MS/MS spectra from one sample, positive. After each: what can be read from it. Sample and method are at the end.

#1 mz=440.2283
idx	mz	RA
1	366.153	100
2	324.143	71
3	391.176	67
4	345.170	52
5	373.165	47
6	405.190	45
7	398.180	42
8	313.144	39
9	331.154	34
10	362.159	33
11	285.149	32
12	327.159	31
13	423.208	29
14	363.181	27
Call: Ion C22H34NO8+, likely [M+NH4]+ of C22H30O8; structure open. Confidence 0.99. Retention 496 s.
Fragment ions: 313.144: C19H21O4+; 327.159: C20H23O4+; 331.154: C19H23O5+; 345.170: C20H25O5+ loss of C2H9NO3; 363.181: C20H27O6+ loss of C2H7NO2; 373.165: C21H25O6+ loss of CH9NO2; 391.176: C21H27O7+ loss of CH7NO; 405.190: C22H29O7+ loss of H2O + NH3

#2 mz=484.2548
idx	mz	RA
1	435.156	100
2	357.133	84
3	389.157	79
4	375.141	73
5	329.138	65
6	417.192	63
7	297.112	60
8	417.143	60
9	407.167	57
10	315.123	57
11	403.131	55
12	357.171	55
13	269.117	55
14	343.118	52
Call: Composition C24H38NO9+; not identified further. A better scan would help confirm this. Much of the strong signal is not assigned to this ion. Retention 493 s.

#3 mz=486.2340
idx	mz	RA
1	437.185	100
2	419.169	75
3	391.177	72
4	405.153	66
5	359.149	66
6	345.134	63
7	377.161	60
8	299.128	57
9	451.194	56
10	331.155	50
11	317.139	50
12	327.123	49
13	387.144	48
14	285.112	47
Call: Ion C23H36NO10+, likely [M+NH4]+ of C23H32O10; structure open. Retention 493 s.

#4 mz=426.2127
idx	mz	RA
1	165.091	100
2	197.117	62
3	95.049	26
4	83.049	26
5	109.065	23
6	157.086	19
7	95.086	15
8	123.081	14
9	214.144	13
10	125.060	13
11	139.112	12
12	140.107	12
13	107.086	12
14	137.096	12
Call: Ion C21H32NO8+, likely [M+NH4]+ of C21H28O8; structure open. Confidence 0.83. Retention 499 s.
Fragment ions: 83.049: C5H7O+; 95.049: C6H7O+; 95.086: C7H11+; 107.086: C8H11+; 109.065: C7H9O+; 123.081: C8H11O+; 125.060: C7H9O2+; 137.096: C9H13O+; 139.112: C9H15O+; 157.086: C8H13O3+; 165.091: C10H13O2+; 197.117: C11H17O3+; 214.144: C11H20NO3+

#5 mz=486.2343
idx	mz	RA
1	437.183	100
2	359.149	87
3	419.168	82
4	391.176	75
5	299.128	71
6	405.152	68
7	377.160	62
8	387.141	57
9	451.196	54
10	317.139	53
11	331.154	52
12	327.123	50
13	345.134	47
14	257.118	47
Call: Ion C23H36NO10+, likely [M+NH4]+ of C23H32O10; structure open. Retention 499 s.

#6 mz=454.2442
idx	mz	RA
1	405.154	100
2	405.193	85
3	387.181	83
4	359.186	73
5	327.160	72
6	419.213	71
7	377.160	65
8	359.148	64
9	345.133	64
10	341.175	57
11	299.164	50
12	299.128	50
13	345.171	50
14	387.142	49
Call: Ion C23H36NO8+, likely [M+NH4]+ of C23H32O8; structure open. Retention 497 s.

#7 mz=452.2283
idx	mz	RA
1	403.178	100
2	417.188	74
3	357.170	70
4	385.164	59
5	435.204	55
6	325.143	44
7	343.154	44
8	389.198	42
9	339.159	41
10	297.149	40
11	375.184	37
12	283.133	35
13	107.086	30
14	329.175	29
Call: Ion C23H34NO8+, likely [M+NH4]+ of C23H30O8; structure open. Confidence 0.94. Retention 493 s.
Fragment ions: 107.086: C8H11+; 325.143: C20H21O4+; 329.175: C20H25O4+; 339.159: C21H23O4+; 343.154: C20H23O5+; 357.170: C21H25O5+ loss of C2H9NO3; 385.164: C22H25O6+ loss of CH9NO2

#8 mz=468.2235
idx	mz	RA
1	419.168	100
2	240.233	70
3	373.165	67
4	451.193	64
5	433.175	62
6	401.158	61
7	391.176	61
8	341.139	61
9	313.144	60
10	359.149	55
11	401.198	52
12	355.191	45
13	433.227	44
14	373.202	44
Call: Composition C23H34NO9+; not identified further. Confidence 1.00. Retention 496 s.
Fragment ions: 240.233: C15H30NO+; 341.139: C20H21O5+; 355.191: C22H27O4+; 359.149: C20H23O6+; 373.165: C21H25O6+ loss of C2H9NO3; 391.176: C21H27O7+ loss of C2H7NO2

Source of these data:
Source given for the study: Ocean Environmental Samples
MS platform: Q Exactive
Run details: method: Q Exactive
Dataset: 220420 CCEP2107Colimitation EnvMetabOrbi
Keywords: Ocean
